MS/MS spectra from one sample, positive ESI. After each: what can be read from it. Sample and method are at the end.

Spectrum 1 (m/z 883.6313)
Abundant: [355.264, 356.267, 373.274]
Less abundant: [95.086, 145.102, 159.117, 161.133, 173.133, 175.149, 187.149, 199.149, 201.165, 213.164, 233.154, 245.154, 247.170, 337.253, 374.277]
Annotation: Small ions: 173.133 C13H17+, 159.117 C12H15+, 145.102 C11H13+. No confident formula. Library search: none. tR 4.3 min.

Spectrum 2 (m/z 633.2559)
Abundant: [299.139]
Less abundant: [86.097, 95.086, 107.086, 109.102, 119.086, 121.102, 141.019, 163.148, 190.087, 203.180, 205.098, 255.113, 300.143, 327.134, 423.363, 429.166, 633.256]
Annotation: Best ion formula, uncertain: C33H37N4O9+. This spectrum alone may not be enough to confirm it. tR 4.3 min.

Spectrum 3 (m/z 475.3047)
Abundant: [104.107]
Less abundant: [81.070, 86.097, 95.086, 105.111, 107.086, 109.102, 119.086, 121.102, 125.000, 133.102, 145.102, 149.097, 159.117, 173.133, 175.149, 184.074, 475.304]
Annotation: Small ions: 104.107 C5H14NO+, 95.086 C7H11+, 86.097 C5H12N+. Commonly read as 104.107 (choline), though other structures fit. No confident formula. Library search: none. tR 4.5 min.

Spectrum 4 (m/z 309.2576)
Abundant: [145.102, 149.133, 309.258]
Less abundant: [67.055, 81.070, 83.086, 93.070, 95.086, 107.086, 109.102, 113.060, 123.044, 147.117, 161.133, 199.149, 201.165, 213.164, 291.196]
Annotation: Peaks explained: 149.133 C11H17+, 145.102 C11H13+, 81.070 C6H9+. Best ion formula, uncertain: C23H33+. tR 4.7 min.

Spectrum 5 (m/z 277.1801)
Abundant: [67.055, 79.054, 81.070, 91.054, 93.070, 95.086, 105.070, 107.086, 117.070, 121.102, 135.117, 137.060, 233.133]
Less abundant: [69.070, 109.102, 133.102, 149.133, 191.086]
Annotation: Small ions: 137.060 C8H9O2+, 91.054 C7H7+, 81.070 C6H9+. Commonly read as 91.054 (benzyl or tropylium), though other structures fit. No confident formula. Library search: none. tR 5.0 min.

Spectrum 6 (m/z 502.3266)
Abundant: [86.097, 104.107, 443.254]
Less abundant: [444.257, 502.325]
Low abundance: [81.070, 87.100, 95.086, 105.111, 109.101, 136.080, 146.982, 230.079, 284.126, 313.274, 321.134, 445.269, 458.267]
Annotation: Losses from the precursor: C3H9N to 443.254. Assigned ions: 443.254 C21H41NaO6P+, 104.107 C5H14NO+. C24H50NNaO6P+; most likely C24H50NO6P as [M+Na]+. No structure assigned. Class: Glycerophospholipids. tR 5.2 min.

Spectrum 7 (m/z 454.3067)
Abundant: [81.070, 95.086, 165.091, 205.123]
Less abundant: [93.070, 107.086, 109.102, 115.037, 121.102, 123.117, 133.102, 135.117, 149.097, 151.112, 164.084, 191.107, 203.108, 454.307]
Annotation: Formula candidates: C27H40N3O3+, score 0.58. The first would be C27H39N3O3 as [M+H]+. If C27H40N3O3+: fragment formulas: 205.123 C13H17O2+, 203.108 C13H15O2+, 165.091 C10H13O2+, 109.102 C8H13+, 95.086 C7H11+, 81.070 C6H9+. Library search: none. tR 5.6 min.

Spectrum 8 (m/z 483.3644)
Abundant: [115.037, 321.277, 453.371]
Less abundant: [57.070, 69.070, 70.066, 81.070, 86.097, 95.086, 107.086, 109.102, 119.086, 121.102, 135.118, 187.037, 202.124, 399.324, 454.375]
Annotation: Small ions: 109.102 C8H13+, 95.086 C7H11+, 81.070 C6H9+. No confident formula. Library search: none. tR 5.7 min.

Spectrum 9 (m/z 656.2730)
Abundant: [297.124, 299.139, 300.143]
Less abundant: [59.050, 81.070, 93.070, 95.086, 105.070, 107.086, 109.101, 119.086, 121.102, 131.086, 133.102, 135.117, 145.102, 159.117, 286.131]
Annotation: Small ions: 119.086 C9H11+, 95.086 C7H11+, 59.050 C3H7O+. No confident formula. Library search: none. tR 5.9 min.

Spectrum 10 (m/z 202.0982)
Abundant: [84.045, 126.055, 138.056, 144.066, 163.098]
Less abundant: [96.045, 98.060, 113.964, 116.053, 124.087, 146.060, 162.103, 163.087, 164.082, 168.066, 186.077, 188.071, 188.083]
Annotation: Small ions: 162.103 C9H12N3+, 124.087 C6H10N3+, 84.045 C4H6NO+. Commonly read as 84.045 (glutamate or glutamine fragment), though other structures fit. No confident formula. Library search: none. tR 6.0 min.

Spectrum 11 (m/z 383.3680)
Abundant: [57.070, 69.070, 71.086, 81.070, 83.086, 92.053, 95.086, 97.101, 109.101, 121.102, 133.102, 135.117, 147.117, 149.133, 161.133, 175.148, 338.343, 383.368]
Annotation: Composition C28H47+; not identified further. Class: Steroids and steroid derivatives. tR 6.0 min.
Candidates, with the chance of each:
- 0.26 Campesterol, CC(C)C(C)CCC(C)C1CCC2C3CC=C4CC(O)CCC4(C)C3CCC12C as [M+H-H2O]+
- 0.04 6alpha-hydroxycampestanol, CC(C)C(C)CCC(C)C1CCC2C3CC(O)C4CC(O)CCC4(C)C3CCC12C as [M+H-2H2O]+
- 0.70 something else

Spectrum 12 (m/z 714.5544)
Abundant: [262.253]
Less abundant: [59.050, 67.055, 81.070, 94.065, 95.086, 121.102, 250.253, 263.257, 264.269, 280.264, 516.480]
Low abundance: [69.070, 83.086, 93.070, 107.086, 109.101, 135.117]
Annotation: Main product ions: 280.264 C18H34NO+, 264.269 C18H34N+, 262.253 C18H32N+, 250.253 C17H32N+, 95.086 C7H11+, 59.050 C3H7O+. Tentatively the lipid HexCer 34:2;O3 (C40H75NO9, [M+H]+). tR 6.2 min.

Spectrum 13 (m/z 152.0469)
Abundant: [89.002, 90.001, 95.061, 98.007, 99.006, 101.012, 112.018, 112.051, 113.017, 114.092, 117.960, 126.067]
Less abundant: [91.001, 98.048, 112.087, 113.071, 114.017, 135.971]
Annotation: Small ions: 112.051 C4H6N3O+. No confident formula. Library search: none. tR 6.3 min.

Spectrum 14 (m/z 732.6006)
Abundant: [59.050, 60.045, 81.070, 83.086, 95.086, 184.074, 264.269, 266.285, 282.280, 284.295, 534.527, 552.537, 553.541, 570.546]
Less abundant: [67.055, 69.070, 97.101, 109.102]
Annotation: Losses from the precursor: C6H12O6 to 552.537. Small ions: 95.086 C7H11+, 60.045 C2H6NO+, 59.050 C3H7O+. No confident formula. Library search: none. tR 6.6 min.

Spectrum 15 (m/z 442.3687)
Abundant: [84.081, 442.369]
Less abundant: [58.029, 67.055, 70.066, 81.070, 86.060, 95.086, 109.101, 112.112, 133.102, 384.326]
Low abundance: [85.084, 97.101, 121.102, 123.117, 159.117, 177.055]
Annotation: Assigned ions: 384.326 C26H42NO+, 86.060 C4H8NO+, 84.081 C5H10N+, 70.066 C4H8N+, 67.055 C5H7+, 58.029 C2H4NO+. C29H48NO2+; most likely C29H47NO2 as [M+H]+. No structure assigned. tR 6.6 min.
Candidates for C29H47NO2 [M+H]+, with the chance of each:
- 0.15 COC1CCC2(C)C(CCC3C4CCC5(CC(C)=C4CC32)OC2CC(C)CNC2C5C)C1
- 0.10 CC(CC1CCCCN(C)C1=O)C1CCC2C3CC=C4CC(O)CCC4(C)C3CCC12C
- 0.06 CCN1CCCC(CC(C)C2CCC3C4CC=C5CC(O)CCC5(C)C4CCC23C)C1=O
- 0.04 CC1=C2CC3C(CCC4CC(C)CCC43C)C2CCC2(C1)OC1CC(C)CN(O)C1C2C
- 0.03 CC(=O)OC1CCC2(C)C(=CCC3C2CCC2(C)C(C(C)C4CCC(C)CN4)CCC32)C1 (in silico)
- 0.62 something else

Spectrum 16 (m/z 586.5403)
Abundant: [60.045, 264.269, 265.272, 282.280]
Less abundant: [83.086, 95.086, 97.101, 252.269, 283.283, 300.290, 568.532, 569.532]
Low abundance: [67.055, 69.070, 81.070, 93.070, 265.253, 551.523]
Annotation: Losses from the precursor: H2O to 568.532. Assigned ions: 568.532 C35H70NO4+, 282.280 C18H36NO+, 264.269 C18H34N+, 60.045 C2H6NO+. Likely the lipid Cer 35:0;O4 (C35H71NO5, [M+H]+). tR 6.7 min.

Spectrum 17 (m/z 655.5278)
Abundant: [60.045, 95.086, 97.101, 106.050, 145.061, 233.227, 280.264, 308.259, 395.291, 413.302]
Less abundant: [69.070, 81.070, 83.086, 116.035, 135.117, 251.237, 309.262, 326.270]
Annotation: Assigned ions: 308.259 C19H34NO2+, 280.264 C18H34NO+, 145.061 C5H9N2O3+, 106.050 C3H8NO3+. C37H71N2O7+; most likely C37H70N2O7 as [M+H]+. No structure assigned. tR 6.7 min.
Candidates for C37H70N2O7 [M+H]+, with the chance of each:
- 0.30 CC(C)CCCCCCCCCCCC(=O)OC(CCCCCCCCCCCC(C)C)CC(=O)NCC(=O)NC(CO)C(=O)O
- 0.03 NAGlySer 15:0/17:0, CCCCCCCCCCCCCCC(=O)OC(CCCCCCCC)CCCCCCCC(=O)NCC(=O)NC(CO)C(=O)O
- 0.67 something else

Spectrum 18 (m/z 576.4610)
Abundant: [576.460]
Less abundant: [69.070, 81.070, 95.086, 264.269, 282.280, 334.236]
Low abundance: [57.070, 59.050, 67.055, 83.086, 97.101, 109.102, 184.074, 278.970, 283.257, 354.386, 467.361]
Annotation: Tentatively CC(C)CCCCCCCCCCCC(=O)OC(CCCCCCCCCCC(C)C)CC(=O)NCC(=O)O or a related isomer (C33H63NO5, [M+Na]+). Class: Carboxylic acids and derivatives. This ion alone may not settle the call. tR 6.9 min.

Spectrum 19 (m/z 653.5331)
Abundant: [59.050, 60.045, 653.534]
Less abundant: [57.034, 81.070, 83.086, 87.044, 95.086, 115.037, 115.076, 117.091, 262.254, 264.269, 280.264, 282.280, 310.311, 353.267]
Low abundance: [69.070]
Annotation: Small ions: 95.086 C7H11+, 60.045 C2H6NO+, 59.050 C3H7O+. No confident formula. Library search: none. tR 7.4 min.

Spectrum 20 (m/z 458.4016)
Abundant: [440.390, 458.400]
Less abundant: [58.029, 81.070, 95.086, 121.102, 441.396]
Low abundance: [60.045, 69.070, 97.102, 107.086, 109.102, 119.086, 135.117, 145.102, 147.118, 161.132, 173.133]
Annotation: Peaks explained: 440.390 C30H50NO+, 95.086 C7H11+, 81.070 C6H9+, 58.029 C2H4NO+. Best ion formula, uncertain: C30H52NO2+. tR 7.6 min.

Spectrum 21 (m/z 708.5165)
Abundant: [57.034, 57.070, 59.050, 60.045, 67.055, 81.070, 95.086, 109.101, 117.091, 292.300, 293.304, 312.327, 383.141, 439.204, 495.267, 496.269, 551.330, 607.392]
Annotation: Small ions: 81.070 C6H9+, 59.050 C3H7O+, 57.070 C4H9+. No confident formula. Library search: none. tR 7.6 min.

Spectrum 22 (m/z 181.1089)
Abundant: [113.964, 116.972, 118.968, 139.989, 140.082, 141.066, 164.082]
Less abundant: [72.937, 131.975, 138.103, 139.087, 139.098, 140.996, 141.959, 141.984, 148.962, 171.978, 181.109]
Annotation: Losses from the precursor: NH3 to 164.082, C2H2O to 139.098, HNCO to 138.103. Best ion formula, uncertain: C8H13N4O+. This ion alone may not settle the call. Much of the strong signal is not assigned to this ion. tR 7.7 min.

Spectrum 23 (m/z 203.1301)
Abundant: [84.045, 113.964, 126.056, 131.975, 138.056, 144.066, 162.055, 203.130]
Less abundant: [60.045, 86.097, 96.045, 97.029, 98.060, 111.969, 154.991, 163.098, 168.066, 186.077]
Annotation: Small ions: 163.098 C8H11N4+, 86.097 C5H12N+. No confident formula. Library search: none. tR 7.7 min.

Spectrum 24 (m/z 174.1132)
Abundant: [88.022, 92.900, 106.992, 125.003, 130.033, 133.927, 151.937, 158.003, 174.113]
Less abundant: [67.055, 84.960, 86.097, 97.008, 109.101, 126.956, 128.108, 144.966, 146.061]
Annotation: Fragments: 128.108 C7H14NO+, 86.097 C5H12N+, 67.055 C5H7+. Best ion formula, uncertain: C8H16NO3+. Much of the strong signal is not assigned to this ion. tR 8.5 min.

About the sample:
Species: Mus musculus
Instrument: Q-Exactive
Material: feces
Title: assorted dataset
Tags: hypoxia atherosclerosis sleep apnea
Repository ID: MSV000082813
